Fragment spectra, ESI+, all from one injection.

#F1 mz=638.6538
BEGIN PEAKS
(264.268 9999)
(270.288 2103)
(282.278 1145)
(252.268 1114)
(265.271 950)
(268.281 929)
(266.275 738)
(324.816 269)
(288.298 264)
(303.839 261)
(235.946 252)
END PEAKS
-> Formula candidates: C40H84N3O2+ 0.08. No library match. Eluted at 15.2 min.

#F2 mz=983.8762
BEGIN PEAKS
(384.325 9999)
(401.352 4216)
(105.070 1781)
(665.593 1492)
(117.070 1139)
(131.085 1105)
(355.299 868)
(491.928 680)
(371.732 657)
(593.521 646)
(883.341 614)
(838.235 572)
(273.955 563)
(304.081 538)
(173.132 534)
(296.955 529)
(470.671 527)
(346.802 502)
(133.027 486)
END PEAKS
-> Small ions: 173.132 C13H17+, 131.085 C10H11+, 117.070 C9H9+, 105.070 C8H9+. Formula: undetermined. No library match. Eluted at 15.0 min.

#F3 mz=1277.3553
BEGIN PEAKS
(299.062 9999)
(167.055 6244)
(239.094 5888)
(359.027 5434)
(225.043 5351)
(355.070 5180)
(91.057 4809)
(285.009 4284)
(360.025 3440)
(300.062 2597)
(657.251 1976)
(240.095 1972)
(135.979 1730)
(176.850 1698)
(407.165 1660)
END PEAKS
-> Likely siloxane background ion. Estimated probability 0.95. Eluted at 15.2 min.

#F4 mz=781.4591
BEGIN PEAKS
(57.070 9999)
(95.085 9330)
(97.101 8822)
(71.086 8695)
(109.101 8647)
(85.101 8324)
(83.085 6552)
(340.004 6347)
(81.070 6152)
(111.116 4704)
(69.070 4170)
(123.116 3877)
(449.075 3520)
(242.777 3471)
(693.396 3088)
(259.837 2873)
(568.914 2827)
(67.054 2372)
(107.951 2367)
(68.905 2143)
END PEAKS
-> Small ions: 123.116 C9H15+, 111.116 C8H15+, 109.101 C8H13+, 97.101 C7H13+, 95.085 C7H11+, 85.101 C6H13+, 83.085 C6H11+, 81.070 C6H9+, 71.086 C5H11+, 69.070 C5H9+, 67.054 C5H7+, 57.070 C4H9+. Formula: undetermined. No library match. Eluted at 15.6 min.

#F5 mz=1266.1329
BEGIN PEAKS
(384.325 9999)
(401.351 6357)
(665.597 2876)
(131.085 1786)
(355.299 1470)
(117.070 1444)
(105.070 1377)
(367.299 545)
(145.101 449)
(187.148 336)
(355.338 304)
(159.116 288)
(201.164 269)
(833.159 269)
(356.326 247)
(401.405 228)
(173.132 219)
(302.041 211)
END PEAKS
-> Small ions: 131.085 C10H11+, 117.070 C9H9+, 105.070 C8H9+. Formula: undetermined. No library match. Eluted at 14.9 min.

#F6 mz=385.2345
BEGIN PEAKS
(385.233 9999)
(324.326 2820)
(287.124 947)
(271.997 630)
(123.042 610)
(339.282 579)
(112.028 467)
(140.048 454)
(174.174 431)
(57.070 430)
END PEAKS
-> Ion formula probably C22H34NaO4+. Eluted at 15.4 min.

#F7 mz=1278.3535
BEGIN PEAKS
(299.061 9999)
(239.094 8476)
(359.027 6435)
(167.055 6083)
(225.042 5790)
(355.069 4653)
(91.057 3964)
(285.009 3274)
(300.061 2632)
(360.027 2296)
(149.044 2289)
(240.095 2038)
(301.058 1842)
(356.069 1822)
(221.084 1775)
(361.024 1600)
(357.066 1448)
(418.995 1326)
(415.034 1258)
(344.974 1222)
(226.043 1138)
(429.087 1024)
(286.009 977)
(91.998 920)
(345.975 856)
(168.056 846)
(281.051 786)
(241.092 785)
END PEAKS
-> Likely siloxane background ion. Estimated probability 0.95. Eluted at 15.3 min.

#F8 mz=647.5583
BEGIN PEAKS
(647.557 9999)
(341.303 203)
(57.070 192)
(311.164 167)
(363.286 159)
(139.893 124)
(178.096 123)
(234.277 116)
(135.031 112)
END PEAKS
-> Ion formula probably C39H76NaO5+. Eluted at 15.5 min.
Peak formulas, by exact mass: 647.557 precursor; 363.286 C21H40NaO3+; 341.303 C21H41O3+; 57.070 C4H9+

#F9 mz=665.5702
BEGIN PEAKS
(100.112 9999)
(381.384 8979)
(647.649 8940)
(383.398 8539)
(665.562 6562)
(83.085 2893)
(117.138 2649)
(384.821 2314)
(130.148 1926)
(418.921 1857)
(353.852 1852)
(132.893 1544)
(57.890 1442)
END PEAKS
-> Small ions: 117.138 C6H17N2+, 100.112 C6H14N+, 83.085 C6H11+. Formula: undetermined. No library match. Eluted at 15.1 min.

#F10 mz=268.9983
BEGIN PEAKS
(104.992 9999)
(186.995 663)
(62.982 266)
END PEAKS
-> Probably not a sample metabolite as such: salt cluster ion, C6H9O6Na4+. Estimated probability 0.97. Eluted at 15.1 min.

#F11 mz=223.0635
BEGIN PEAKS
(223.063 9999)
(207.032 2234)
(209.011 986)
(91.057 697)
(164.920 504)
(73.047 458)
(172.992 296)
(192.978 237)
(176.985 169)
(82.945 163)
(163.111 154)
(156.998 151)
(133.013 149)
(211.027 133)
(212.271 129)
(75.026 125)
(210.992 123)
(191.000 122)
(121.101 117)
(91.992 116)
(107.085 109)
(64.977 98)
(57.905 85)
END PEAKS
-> Likely siloxane background ion. Estimated probability 0.95. Eluted at 15.5 min.

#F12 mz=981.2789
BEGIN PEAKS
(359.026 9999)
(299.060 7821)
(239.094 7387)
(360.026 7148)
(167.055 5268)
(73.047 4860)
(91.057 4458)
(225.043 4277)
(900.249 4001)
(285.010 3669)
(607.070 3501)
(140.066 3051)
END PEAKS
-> Likely siloxane background ion. Estimated probability 0.95. Eluted at 15.4 min.

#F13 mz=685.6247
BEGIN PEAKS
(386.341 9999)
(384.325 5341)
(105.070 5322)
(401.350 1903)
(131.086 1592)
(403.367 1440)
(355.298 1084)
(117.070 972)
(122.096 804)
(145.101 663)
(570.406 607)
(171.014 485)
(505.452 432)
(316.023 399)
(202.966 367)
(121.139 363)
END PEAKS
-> Ion formula probably C44H81N2O3+. Estimated probability 0.67. Eluted at 15.0 min.
Ranked candidates for C44H80N2O3 [M+H]+: CCCCCCCCCCCCCCCCCC(=O)NCc1cccc(CNC(=O)CCCCCCCCCCC(O)CCCCCC)c1 (15%); CCCCCCCCCCCCCCCCCC(=O)NCc1ccc(CNC(=O)CCCCCCCCCCC(O)CCCCCC)cc1 (in silico) (4%); not listed (81%)
Peak formulas, by exact mass: 403.367 C26H47N2O+; 386.341 C26H44NO+; 384.325 C26H42NO+; 355.298 C25H39O+; 145.101 C11H13+; 131.086 C10H11+; 122.096 C8H12N+; 117.070 C9H9+; 105.070 C8H9+

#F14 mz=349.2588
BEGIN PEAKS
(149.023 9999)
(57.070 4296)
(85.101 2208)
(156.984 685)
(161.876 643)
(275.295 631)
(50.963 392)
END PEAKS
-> Ion formula probably C18H37O6+. The spectrum may be mixed. Eluted at 15.1 min.

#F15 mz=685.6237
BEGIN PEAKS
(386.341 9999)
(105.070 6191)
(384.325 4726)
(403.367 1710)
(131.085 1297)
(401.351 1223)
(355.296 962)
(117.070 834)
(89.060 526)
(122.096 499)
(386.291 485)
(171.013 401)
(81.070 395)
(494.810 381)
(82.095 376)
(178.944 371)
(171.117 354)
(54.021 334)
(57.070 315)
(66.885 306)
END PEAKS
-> Ion formula probably C44H81N2O3+. Estimated probability 0.67. Eluted at 15.5 min.
Ranked candidates for C44H80N2O3 [M+H]+: CCCCCCCCCCCCCCCCCC(=O)NCc1cccc(CNC(=O)CCCCCCCCCCC(O)CCCCCC)c1 (15%); CCCCCCCCCCCCCCCCCC(=O)NCc1ccc(CNC(=O)CCCCCCCCCCC(O)CCCCCC)cc1 (in silico) (4%); not listed (81%)
Peak formulas, by exact mass: 403.367 C26H47N2O+; 401.351 C26H45N2O+; 386.341 C26H44NO+; 384.325 C26H42NO+; 355.296 C20H39N2O3+; 131.085 C10H11+; 122.096 C8H12N+; 117.070 C9H9+; 105.070 C8H9+

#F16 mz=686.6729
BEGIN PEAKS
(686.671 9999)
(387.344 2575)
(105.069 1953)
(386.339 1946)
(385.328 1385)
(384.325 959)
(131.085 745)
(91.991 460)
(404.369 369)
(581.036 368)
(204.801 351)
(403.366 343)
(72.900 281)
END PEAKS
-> Small ions: 131.085 C10H11+, 105.069 C8H9+. Formula: undetermined. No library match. Eluted at 15.2 min.

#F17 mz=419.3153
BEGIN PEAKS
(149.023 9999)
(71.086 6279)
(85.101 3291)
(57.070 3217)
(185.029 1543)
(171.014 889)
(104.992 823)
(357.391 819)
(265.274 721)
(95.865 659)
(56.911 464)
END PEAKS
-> Ion C26H43O4+, likely [M+H]+ of C26H42O4; structure open. Class: Benzene and substituted derivatives. Estimated probability 0.96. Eluted at 15.0 min.
Ranked candidates for C26H42O4 [M+H]+: Diisononyl phthalate, CC(C)CCCCCCOC(=O)c1ccccc1C(=O)OCCCCCCC(C)C (30%); Bis(3,5,5-trimethylhexyl) phthalate, CC(CCOC(=O)c1ccccc1C(=O)OCCC(C)CC(C)(C)C)CC(C)(C)C (5%); bis(2,4-dimethylheptyl) benzene-1,2-dicarboxylate, CCCC(C)CC(C)COC(=O)c1ccccc1C(=O)OCC(C)CC(C)CCC (3%); not listed (62%)
Peak formulas, by exact mass: 149.023 C8H5O3+; 85.101 C6H13+; 71.086 C5H11+; 57.070 C4H9+

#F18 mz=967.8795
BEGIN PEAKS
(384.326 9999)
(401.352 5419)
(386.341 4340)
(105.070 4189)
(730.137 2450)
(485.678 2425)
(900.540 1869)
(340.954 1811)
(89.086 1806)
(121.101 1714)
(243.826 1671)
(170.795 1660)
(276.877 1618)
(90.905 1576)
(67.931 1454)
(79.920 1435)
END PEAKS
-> Small ions: 121.101 C9H13+, 105.070 C8H9+. Formula: undetermined. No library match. Eluted at 15.4 min.

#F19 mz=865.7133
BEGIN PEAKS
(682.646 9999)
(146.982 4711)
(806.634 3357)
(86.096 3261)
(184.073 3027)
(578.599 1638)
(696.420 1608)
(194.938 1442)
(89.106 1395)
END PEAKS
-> A weak lead: SM 44:1;O2, C49H99N2O6P, [M+Na]+. Estimated probability 0.57. Eluted at 15.2 min.
Peak formulas, by exact mass: 146.982 C2H5NaO4P+; 86.096 C5H12N+

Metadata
Organism or sample type: Homo sapiens
MS platform: Thermo Q Exactive Orbitrap
Method: reversed phase C18, positive mode
Material: lung cancer cells
Genotype: wild type
Strain: A549
Time: 24 hours
Run details: treatment: 10pc FBS and [U-13C6] glucose
Data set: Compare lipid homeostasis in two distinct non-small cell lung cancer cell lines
